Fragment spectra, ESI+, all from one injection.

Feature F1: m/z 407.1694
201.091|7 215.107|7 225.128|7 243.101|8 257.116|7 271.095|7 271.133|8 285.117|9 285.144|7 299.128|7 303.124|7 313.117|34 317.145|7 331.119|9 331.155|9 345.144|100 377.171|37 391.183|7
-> Ion formula probably C21H27O8+. Much of the strong signal is not assigned to this ion. RT 5.9 min.

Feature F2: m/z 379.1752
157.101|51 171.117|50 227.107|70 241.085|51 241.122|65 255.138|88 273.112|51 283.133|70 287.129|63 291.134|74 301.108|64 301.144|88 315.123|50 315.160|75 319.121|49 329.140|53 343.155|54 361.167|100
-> Ion C20H27O7+, likely [M+H]+ of C20H26O7; structure open. RT 6.0 min.
Assigned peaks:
  343.155 C20H23O5+ (loss of 2 H2O)
  315.160 C19H23O4+ (loss of CH2O2 + H2O)
  315.123 C18H19O5+ (loss of C2H8O2)
  301.144 C18H21O4+ (loss of C2H6O3)
  283.133 C18H19O3+ (loss of C2H8O4)
  273.112 C16H17O4+ (loss of C4H10O3)
  255.138 C17H19O2+ (loss of C3H8O5)
  241.122 C16H17O2+ (loss of C4H10O5)
  227.107 C15H15O2+ (loss of C5H12O5)
  171.117 C13H15+
  157.101 C12H13+

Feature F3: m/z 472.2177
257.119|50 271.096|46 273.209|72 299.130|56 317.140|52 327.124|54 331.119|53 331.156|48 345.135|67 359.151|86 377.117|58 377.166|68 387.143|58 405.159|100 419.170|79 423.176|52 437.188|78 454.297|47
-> The ion is C22H34NO10+. A better scan would help confirm this. RT 6.1 min.

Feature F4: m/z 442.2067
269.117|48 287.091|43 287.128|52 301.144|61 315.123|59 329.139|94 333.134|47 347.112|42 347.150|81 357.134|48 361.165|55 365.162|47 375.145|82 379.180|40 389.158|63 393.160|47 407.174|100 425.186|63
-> Ion C21H32NO9+, likely [M+NH4]+ of C21H28O9; structure open. RT 6.2 min.
Assigned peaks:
  361.165 C20H25O6+ (loss of CH7NO3)
  357.134 C20H21O6+ (loss of CH11NO3)
  347.150 C19H23O6+ (loss of C2H9NO3)
  347.112 C18H19O7+ (loss of C3H13NO2)
  333.134 C18H21O6+ (loss of C3H11NO3)
  329.139 C19H21O5+ (loss of C2H11NO4)
  315.123 C18H19O5+ (loss of C3H13NO4)
  301.144 C18H21O4+ (loss of C3H11NO5)

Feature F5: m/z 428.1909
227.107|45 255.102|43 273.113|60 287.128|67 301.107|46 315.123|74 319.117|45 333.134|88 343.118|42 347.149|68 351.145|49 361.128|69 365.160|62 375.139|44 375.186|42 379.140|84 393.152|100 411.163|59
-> Ion C20H30NO9+, likely [M+NH4]+ of C20H26O9; structure open. RT 6.2 min.
Assigned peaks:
  379.140 C19H23O8+ (loss of CH7NO)
  365.160 C19H25O7+ (loss of CH5NO2)
  361.128 C19H21O7+ (loss of CH9NO2)
  351.145 C18H23O7+ (loss of C2H7NO2)
  347.149 C19H23O6+ (loss of CH7NO3)
  343.118 C19H19O6+ (loss of CH11NO3)
  333.134 C18H21O6+ (loss of C2H9NO3)
  319.117 C17H19O6+ (loss of C3H11NO3)
  315.123 C18H19O5+ (loss of C2H11NO4)
  301.107 C17H17O5+ (loss of C3H13NO4)
  287.128 C17H19O4+ (loss of C3H11NO5)
  227.107 C15H15O2+

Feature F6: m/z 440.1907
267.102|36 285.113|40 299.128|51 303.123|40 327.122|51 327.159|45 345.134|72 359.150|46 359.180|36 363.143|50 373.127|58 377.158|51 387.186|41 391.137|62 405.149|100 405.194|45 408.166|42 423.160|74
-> The ion is C21H30NO9+. RT 6.2 min.

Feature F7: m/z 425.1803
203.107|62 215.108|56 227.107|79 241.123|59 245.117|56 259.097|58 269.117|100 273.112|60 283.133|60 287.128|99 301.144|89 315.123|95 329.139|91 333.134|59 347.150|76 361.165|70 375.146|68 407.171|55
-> Ion C21H29O9+, likely [M+H]+ of C21H28O9; structure open. RT 6.3 min.
Assigned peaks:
  407.171 C21H27O8+ (loss of H2O)
  361.165 C20H25O6+ (loss of CH2O2 + H2O)
  347.150 C19H23O6+ (loss of C2H6O3)
  329.139 C19H21O5+ (loss of C2H8O4)
  315.123 C18H19O5+ (loss of C3H10O4)
  301.144 C18H21O4+ (loss of C3H8O5)
  287.128 C17H19O4+ (loss of C4H10O5)
  283.133 C18H19O3+ (loss of C3H10O6)
  273.112 C16H17O4+ (loss of C5H12O5)
  259.097 C15H15O4+ (loss of C6H14O5)
  245.117 C15H17O3+ (loss of C6H12O6)
  227.107 C15H15O2+ (loss of C6H14O7)
  215.108 C14H15O2+
  203.107 C13H15O2+

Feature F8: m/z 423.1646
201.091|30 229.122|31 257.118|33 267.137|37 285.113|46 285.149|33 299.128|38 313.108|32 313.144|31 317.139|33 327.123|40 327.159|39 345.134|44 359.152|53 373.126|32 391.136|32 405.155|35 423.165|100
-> Ion C21H27O9+, likely [M+H]+ of C21H26O9; structure open. RT 6.3 min.
Assigned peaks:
  423.165 C21H27O9+ precursor
  405.155 C21H25O8+ (loss of H2O)
  345.134 C19H21O6+ (loss of C2H6O3)
  327.159 C20H23O4+ (loss of CH4O5)
  327.123 C19H19O5+ (loss of C2H8O4)
  317.139 C18H21O5+ (loss of C3H6O4)
  313.144 C19H21O4+ (loss of C2H6O5)
  313.108 C18H17O5+ (loss of C3H10O4)
  299.128 C18H19O4+ (loss of C3H8O5)
  285.149 C18H21O3+ (loss of C3H6O6)
  285.113 C17H17O4+ (loss of C4H10O5)
  267.137 C18H19O2+ (loss of C3H8O7)
  257.118 C16H17O3+ (loss of C5H10O6)
  229.122 C15H17O2+ (loss of C6H10O7)
  201.091 C13H13O2+

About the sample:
Source given for the study: environmental samples
MS platform: Q Exactive
Study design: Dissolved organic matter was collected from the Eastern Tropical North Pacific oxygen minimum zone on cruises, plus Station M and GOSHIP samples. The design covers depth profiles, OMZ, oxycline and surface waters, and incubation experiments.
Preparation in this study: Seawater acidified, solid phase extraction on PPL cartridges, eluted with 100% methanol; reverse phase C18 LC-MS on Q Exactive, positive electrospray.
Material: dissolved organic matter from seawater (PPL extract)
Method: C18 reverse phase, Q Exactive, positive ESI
Extract: solid phase extraction (PPL), methanol
Study: Lab ETNP 2017 and 2018
